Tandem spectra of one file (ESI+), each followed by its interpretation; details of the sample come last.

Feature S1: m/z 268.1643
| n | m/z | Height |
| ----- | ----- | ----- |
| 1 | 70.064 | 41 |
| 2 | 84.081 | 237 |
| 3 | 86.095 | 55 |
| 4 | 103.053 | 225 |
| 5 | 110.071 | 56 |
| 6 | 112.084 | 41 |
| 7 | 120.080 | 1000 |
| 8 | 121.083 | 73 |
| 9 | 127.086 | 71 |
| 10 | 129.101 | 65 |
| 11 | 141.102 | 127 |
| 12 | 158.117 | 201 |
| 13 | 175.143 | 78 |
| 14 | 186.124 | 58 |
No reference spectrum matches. No formula scored well. Low-mass fragments fit 110.071 C5H8N3+, 84.081 C5H10N+. Possible markers: 84.081 (lysine or pipecolate immonium). RT = 3.1 min

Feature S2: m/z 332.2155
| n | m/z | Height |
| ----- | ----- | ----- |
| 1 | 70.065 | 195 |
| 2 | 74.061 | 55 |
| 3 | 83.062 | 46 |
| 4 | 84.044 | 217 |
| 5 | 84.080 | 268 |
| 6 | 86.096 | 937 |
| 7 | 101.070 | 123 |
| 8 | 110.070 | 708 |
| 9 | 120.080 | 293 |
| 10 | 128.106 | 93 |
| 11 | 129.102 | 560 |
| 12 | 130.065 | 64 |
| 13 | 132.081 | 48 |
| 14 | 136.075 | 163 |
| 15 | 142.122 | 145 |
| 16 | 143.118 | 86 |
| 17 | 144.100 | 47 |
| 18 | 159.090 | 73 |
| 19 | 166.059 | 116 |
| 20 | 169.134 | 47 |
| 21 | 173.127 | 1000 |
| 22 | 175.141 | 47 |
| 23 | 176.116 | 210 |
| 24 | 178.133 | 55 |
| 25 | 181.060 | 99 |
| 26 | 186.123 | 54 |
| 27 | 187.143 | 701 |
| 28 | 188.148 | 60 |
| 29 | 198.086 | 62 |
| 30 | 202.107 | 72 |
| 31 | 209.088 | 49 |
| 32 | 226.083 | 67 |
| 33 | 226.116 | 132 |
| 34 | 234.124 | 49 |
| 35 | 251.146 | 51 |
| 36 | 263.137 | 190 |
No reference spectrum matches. No formula scored well. Low-mass fragments fit 86.096 C5H12N+, 84.080 C5H10N+, 74.061 C3H8NO+, 70.065 C4H8N+. Possible markers: 86.096 (leucine or isoleucine immonium), 84.080 (lysine or pipecolate immonium), 70.065 (proline immonium). RT = 3.1 min

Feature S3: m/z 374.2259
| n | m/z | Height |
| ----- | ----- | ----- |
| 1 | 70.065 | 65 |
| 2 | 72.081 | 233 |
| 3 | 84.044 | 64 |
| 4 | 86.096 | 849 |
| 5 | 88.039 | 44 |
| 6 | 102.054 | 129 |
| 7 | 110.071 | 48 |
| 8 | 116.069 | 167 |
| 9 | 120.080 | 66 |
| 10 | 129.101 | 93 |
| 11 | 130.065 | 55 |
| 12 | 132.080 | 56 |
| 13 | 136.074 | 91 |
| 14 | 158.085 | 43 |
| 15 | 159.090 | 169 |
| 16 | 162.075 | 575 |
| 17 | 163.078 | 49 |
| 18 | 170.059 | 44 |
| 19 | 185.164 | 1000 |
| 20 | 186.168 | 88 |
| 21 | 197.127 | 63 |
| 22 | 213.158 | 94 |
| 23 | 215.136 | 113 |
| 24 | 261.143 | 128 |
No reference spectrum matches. No formula scored well. Low-mass fragments fit 130.065 C9H8N+, 86.096 C5H12N+, 72.081 C4H10N+, 70.065 C4H8N+. Possible markers: 86.096 (leucine or isoleucine immonium). RT = 3.1 min

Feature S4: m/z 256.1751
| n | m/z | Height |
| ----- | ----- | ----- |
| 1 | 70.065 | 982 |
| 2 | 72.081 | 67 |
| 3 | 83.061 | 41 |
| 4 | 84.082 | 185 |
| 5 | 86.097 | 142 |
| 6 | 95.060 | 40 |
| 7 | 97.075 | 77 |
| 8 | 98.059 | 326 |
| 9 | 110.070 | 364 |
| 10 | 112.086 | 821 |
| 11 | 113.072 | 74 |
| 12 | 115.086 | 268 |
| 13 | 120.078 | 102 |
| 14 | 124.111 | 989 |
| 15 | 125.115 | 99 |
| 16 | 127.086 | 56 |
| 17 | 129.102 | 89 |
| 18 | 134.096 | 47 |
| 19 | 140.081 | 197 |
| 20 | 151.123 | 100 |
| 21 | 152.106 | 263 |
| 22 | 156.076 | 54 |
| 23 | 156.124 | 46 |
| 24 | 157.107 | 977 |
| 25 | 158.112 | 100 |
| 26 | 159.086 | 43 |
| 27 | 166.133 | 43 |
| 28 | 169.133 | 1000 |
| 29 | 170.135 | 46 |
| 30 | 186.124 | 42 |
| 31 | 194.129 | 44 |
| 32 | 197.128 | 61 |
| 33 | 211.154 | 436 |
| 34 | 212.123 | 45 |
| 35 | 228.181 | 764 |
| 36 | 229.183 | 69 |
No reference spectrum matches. No formula scored well. Precursor loses CO to 228.181, CH3NO to 211.154. Low-mass fragments fit 151.123 C9H15N2+, 115.086 C5H11N2O+, 86.097 C5H12N+, 84.082 C5H10N+, 72.081 C4H10N+. Possible markers: 84.082 (lysine or pipecolate immonium). RT = 3.1 min

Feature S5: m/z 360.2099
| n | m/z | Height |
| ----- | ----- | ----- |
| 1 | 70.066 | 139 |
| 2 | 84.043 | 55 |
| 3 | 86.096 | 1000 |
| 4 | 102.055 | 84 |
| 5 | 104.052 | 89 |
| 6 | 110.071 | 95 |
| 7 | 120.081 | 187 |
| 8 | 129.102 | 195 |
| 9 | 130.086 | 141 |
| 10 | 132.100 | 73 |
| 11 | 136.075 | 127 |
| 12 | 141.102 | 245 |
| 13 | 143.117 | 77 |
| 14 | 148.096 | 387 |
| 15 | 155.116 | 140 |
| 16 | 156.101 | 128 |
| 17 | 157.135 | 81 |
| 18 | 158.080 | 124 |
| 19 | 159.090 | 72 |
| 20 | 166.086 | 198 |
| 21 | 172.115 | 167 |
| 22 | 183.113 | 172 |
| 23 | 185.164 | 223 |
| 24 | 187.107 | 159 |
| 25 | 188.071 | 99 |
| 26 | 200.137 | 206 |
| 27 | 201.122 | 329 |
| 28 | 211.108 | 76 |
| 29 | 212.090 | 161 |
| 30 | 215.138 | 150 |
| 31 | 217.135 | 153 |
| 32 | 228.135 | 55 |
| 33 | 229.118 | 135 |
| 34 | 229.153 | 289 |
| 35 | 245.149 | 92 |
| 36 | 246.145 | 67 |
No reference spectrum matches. No formula scored well. Low-mass fragments fit 102.055 C4H8NO2+, 86.096 C5H12N+, 70.066 C4H8N+. Possible markers: 86.096 (leucine or isoleucine immonium). RT = 3.2 min

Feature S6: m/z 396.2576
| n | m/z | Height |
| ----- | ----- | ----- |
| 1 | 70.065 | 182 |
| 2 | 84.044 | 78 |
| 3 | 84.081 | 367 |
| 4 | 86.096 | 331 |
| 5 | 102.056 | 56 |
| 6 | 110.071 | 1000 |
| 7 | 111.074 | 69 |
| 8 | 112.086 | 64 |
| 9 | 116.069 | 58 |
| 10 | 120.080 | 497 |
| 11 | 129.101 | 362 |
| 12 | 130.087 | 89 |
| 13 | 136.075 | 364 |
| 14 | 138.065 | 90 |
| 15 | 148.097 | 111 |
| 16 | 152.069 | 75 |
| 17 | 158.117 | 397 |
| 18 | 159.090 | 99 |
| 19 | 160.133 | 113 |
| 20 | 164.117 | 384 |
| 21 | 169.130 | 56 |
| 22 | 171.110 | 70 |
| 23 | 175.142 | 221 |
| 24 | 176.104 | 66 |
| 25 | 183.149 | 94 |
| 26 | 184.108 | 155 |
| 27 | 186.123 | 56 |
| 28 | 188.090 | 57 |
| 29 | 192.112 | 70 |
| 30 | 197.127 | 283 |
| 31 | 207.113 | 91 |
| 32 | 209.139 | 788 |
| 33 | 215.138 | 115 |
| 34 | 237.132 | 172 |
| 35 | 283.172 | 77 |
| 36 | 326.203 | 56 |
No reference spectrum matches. No formula scored well. Low-mass fragments fit 148.097 C6H14NO3+, 130.087 C6H12NO2+, 102.056 C4H8NO2+, 86.096 C5H12N+, 84.081 C5H10N+, 84.044 C4H6NO+, 70.065 C4H8N+. Possible markers: 86.096 (leucine or isoleucine immonium), 84.081 (lysine or pipecolate immonium), 70.065 (proline immonium). RT = 3.2 min

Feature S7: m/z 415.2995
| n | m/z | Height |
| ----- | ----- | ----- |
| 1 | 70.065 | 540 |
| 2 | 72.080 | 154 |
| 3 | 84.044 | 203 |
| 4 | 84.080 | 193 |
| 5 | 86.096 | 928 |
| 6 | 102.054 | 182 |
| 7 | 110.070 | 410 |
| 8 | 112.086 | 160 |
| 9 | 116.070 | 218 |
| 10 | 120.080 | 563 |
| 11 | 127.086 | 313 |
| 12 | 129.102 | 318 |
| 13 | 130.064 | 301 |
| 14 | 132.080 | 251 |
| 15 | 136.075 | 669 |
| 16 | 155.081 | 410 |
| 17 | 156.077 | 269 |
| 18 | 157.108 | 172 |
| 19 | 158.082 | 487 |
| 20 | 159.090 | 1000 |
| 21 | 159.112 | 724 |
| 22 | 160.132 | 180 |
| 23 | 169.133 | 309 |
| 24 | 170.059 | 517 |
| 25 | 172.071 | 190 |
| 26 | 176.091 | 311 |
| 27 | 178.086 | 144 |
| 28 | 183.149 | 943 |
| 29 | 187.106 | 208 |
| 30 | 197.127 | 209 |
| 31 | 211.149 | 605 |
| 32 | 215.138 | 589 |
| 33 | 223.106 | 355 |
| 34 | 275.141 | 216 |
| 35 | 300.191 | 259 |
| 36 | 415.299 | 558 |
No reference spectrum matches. No formula scored well. Low-mass fragments fit 158.082 C7H12NO3+, 156.077 C6H10N3O2+, 116.070 C5H10NO2+, 86.096 C5H12N+, 84.080 C5H10N+, 70.065 C4H8N+. Possible markers: 86.096 (leucine or isoleucine immonium), 84.080 (lysine or pipecolate immonium), 70.065 (proline immonium). RT = 3.2 min

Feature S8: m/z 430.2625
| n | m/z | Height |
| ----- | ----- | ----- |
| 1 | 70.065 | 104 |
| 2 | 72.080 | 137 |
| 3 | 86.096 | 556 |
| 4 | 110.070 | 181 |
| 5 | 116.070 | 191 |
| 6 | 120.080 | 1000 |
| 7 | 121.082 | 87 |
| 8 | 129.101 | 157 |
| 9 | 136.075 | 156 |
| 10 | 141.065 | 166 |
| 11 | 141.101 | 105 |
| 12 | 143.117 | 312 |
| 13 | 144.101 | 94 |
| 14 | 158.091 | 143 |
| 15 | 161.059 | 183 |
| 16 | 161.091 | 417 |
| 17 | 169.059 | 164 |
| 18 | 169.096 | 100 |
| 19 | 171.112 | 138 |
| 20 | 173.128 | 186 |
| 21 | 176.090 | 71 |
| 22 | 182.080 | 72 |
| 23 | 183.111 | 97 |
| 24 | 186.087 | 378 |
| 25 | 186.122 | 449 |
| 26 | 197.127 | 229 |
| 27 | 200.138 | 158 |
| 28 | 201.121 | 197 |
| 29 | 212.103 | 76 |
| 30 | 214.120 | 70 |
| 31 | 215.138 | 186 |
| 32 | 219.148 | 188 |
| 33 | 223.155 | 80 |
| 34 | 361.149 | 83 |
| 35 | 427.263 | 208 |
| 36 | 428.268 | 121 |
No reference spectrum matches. No formula scored well. Low-mass fragments fit 86.096 C5H12N+, 72.080 C4H10N+, 70.065 C4H8N+. Possible markers: 86.096 (leucine or isoleucine immonium). RT = 3.2 min

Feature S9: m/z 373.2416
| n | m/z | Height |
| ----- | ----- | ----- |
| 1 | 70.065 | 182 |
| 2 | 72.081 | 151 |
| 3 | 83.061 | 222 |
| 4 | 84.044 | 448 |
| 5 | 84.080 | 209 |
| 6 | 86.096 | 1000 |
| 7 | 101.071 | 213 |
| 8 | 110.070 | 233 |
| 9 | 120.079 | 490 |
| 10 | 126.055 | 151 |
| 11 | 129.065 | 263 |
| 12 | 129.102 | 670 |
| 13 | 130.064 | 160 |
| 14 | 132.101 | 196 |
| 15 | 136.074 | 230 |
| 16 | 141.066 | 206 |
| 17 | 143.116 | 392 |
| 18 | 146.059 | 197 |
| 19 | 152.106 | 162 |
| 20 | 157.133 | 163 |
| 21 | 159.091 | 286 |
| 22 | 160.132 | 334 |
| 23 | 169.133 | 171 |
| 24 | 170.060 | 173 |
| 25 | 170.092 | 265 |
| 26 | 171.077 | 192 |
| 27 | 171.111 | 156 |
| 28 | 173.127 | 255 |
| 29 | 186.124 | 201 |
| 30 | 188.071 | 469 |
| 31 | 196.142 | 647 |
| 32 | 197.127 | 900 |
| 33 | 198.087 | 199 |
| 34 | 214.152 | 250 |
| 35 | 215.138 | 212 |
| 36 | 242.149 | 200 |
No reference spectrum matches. No formula scored well. Low-mass fragments fit 171.077 C7H11N2O3+, 141.066 C6H9N2O2+, 101.071 C4H9N2O+, 86.096 C5H12N+, 84.080 C5H10N+, 84.044 C4H6NO+, 83.061 C4H7N2+, 72.081 C4H10N+, 70.065 C4H8N+. Possible markers: 86.096 (leucine or isoleucine immonium), 84.080 (lysine or pipecolate immonium), 84.044 (glutamate or glutamine fragment). RT = 3.2 min

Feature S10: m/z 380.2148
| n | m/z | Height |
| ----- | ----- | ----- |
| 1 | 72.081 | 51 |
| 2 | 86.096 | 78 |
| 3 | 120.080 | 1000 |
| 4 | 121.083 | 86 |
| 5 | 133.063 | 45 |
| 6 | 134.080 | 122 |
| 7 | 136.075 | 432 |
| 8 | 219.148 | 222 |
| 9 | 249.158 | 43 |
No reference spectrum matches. No formula scored well. Low-mass fragments fit 86.096 C5H12N+, 72.081 C4H10N+. RT = 3.2 min

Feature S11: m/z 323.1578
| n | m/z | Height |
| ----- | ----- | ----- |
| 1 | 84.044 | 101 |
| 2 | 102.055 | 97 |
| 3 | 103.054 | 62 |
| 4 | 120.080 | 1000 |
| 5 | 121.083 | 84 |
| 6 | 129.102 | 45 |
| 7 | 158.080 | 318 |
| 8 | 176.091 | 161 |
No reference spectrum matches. No formula scored well. Low-mass fragments fit 103.054 C8H7+, 102.055 C4H8NO2+, 84.044 C4H6NO+. RT = 3.2 min

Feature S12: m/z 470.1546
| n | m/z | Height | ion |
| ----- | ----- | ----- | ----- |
| 1 | 103.053 | 110 |  |
| 2 | 131.048 | 1000 | C7H5N3+• |
| 3 | 132.051 | 114 |  |
| 4 | 162.021 | 121 |  |
| 5 | 163.074 | 236 | C8H12NaO2+ |
| 6 | 179.047 | 179 | C11H8NaO+ |
| 7 | 233.057 | 74 |  |
| 8 | 308.089 | 92 |  |
Ion formula probably C21H25N3NaO8+. Another ion of the same compound would help confirm this. Confidence 0.57. RT = 3.2 min

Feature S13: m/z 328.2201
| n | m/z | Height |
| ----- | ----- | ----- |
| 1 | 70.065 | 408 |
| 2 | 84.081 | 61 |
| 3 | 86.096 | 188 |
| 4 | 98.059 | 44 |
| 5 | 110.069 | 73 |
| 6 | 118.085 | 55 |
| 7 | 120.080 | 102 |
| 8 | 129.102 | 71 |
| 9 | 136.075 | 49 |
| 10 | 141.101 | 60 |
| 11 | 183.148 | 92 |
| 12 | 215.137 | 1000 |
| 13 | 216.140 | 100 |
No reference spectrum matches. No formula scored well. Low-mass fragments fit 84.081 C5H10N+, 70.065 C4H8N+. Possible markers: 70.065 (proline immonium). RT = 3.3 min

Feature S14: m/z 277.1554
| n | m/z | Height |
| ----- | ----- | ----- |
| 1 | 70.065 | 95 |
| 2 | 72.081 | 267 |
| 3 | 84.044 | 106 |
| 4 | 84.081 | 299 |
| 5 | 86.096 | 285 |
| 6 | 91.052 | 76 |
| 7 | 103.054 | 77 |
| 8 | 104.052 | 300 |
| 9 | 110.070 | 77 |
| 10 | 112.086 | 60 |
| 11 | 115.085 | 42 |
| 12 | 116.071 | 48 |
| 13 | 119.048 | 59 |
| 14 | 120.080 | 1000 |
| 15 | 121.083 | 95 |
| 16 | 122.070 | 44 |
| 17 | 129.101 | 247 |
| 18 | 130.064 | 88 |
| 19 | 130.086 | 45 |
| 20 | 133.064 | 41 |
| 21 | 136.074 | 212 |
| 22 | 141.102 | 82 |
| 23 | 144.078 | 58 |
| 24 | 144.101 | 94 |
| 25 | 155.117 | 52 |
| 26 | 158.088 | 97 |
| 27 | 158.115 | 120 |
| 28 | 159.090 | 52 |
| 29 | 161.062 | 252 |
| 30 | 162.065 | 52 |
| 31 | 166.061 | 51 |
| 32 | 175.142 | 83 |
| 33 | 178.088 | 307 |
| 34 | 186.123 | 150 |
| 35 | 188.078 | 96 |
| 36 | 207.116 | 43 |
Likely formula C15H20N2O3 ([M+H]+, ion C15H21N2O3+). RT = 3.3 min

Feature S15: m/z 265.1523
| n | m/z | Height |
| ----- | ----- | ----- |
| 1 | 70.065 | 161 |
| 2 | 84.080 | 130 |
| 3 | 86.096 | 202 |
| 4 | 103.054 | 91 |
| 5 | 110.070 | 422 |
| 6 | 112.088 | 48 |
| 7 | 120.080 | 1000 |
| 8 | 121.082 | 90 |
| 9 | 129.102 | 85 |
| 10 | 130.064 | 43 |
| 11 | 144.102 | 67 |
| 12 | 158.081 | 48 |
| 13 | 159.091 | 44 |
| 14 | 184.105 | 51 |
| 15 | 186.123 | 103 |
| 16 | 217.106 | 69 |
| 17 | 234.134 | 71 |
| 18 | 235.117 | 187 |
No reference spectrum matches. No formula scored well. Low-mass fragments fit 144.102 C7H14NO2+, 86.096 C5H12N+, 70.065 C4H8N+. Possible markers: 86.096 (leucine or isoleucine immonium), 70.065 (proline immonium). RT = 3.3 min

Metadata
Source given for the study: food metagenome
Acquired on: maXis
Preparation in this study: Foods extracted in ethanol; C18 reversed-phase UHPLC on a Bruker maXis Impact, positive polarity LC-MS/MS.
Material: food
Dose: 1x dilution
Method: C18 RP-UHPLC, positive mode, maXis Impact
Extract: ethanol
Data set: FOOD Project - Plate 1
